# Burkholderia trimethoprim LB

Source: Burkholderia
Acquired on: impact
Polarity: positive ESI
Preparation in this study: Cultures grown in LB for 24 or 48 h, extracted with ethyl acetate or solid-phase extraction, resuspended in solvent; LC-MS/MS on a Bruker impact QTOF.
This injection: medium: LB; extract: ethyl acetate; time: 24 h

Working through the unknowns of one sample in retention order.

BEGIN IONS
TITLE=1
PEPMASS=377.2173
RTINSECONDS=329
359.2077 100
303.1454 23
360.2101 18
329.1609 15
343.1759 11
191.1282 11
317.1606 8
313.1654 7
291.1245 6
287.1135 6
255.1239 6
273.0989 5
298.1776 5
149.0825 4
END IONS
Ion formula probably C19H29N4O4+.
Annotated peaks: 359.2077: C19H27N4O3+ | 343.1759: C18H23N4O3+ | 329.1609: C17H21N4O3+ | 317.1606: C16H21N4O3+ | 313.1654: C17H21N4O2+ | 303.1454: C15H19N4O3+ | 149.0825: C7H9N4+

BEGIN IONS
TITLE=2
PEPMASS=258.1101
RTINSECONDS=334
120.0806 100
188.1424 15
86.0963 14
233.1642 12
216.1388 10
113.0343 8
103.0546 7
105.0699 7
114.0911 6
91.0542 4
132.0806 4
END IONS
Low-mass fragments fit 120.0806 C8H10N+, 114.0911 C6H12NO+, 113.0343 C4H5N2O2+, 105.0699 C8H9+, 103.0546 C8H7+, 86.0963 C5H12N+. Commonly read as 120.0806 (phenylalanine immonium), though other structures fit.

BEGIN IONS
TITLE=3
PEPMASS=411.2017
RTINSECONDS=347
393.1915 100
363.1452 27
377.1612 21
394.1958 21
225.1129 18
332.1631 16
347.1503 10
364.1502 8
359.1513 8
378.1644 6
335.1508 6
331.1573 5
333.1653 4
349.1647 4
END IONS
Likely formula C22H26N4O4 ([M+H]+, ion C22H27N4O4+).
Annotated peaks: 393.1915: C22H25N4O3+ | 377.1612: C21H21N4O3+ | 363.1452: C20H19N4O3+ | 347.1503: C20H19N4O2+ | 225.1129: C13H13N4+

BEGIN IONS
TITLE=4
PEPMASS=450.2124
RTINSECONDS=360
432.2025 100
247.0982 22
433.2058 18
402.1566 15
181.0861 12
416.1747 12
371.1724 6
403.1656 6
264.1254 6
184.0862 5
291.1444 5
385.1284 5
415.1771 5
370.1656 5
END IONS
Precursor loses H2O to 432.2025.

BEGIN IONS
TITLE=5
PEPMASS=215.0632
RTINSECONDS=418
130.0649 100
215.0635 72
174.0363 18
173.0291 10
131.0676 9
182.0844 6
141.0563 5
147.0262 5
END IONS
Tentatively 4-(1H-indol-3-yl)-2-methyl-1,3-thiazole, Cc1nc(-c2c[nH]c3ccccc23)cs1 (C12H10N2S, [M+H]+). Likely class: Indoles and derivatives.
Annotated peaks: 215.0635: C12H11N2S+ precursor | 174.0363: C10H8NS+ | 147.0262: C9H7S+ | 130.0649: C9H8N+
Ranked candidates for C12H10N2S [M+H]+: 4-(1H-indol-3-yl)-2-methyl-1,3-thiazole, Cc1nc(-c2c[nH]c3ccccc23)cs1: 0.56 | not listed: 0.44
